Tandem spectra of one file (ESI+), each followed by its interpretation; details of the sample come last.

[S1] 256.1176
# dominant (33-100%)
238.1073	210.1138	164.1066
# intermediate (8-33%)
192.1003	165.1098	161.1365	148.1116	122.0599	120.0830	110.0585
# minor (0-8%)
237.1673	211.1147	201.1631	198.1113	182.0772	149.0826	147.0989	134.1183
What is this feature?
Ion formula probably C12H18NO5+. Another ion of the same compound would help confirm this. Eluted at 2.5 min.
Peak formulas, by exact mass: 238.1073 C12H16NO4+ loss of H2O | 198.1113 C10H16NO3+ loss of C2H2O2 | 164.1066 C10H14NO+ loss of C2H4O4 | 148.1116 C10H14N+ | 122.0599 C7H8NO+

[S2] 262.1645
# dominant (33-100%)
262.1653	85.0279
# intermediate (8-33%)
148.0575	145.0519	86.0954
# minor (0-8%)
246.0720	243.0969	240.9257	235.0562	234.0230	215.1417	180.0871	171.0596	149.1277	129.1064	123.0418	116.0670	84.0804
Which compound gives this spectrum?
Ion formula probably C12H24NO5+. Eluted at 0.7 min.

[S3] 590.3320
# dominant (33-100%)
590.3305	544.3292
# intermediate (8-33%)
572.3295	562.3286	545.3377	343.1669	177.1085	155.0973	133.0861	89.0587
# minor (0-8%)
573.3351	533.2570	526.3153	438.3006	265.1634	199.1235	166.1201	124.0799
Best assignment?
Precursor loses CH2O2 + H2O to 526.3153. Fragments with one fitting formula: 133.0861 C6H13O3+, 89.0587 C4H9O2+. No formula scored well. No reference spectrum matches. Eluted at 4.0 min.

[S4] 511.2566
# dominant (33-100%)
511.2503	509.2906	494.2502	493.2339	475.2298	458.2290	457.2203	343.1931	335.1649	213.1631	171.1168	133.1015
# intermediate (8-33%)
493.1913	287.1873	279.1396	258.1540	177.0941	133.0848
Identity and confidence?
Fragments with one fitting formula: 171.1168 C13H15+, 133.1015 C10H13+. No formula scored well. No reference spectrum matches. Eluted at 3.3 min.

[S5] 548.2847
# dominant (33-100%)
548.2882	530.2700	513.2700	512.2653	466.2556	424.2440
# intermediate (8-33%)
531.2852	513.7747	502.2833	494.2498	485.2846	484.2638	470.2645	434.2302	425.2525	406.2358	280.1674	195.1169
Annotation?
No formula scored well. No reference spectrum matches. Eluted at 3.5 min.

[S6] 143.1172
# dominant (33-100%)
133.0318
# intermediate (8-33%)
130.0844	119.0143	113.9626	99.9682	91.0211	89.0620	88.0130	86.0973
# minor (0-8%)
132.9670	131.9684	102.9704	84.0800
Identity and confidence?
Ion formula probably C7H15N2O+. May be an in-source fragment. Much of the strong signal is not assigned to this ion. Eluted at 1.0 min.

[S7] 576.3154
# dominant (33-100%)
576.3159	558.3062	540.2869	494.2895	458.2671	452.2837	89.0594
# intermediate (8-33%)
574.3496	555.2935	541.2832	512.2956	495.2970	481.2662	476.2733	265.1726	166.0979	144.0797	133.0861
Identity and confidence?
Fragments with one fitting formula: 144.0797 C10H10N+, 133.0861 C6H13O3+, 89.0594 C4H9O2+. No formula scored well. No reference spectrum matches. Eluted at 3.9 min.

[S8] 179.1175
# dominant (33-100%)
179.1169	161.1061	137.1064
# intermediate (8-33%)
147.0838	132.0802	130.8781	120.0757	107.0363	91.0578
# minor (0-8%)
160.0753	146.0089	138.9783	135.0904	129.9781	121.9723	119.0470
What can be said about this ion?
The ion is C10H15N2O+. This scan alone may not settle the call. Eluted at 2.2 min.
Peak formulas, by exact mass: 179.1169 precursor | 161.1061 C10H13N2+ loss of H2O | 137.1064 C8H13N2+ loss of C2H2O | 135.0904 C8H11N2+ loss of C2H4O | 132.0802 C9H10N+ loss of CH5NO | 107.0363 C6H5NO+•

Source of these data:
Organism or sample type: Homo sapiens
MS platform: maXis
Study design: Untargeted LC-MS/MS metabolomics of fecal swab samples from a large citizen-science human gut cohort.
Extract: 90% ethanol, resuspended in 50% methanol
Material: feces
Clinical group: unhealthy (not otherwise specified)
Project: AmericanGut3K dataset
Tags: Fecal
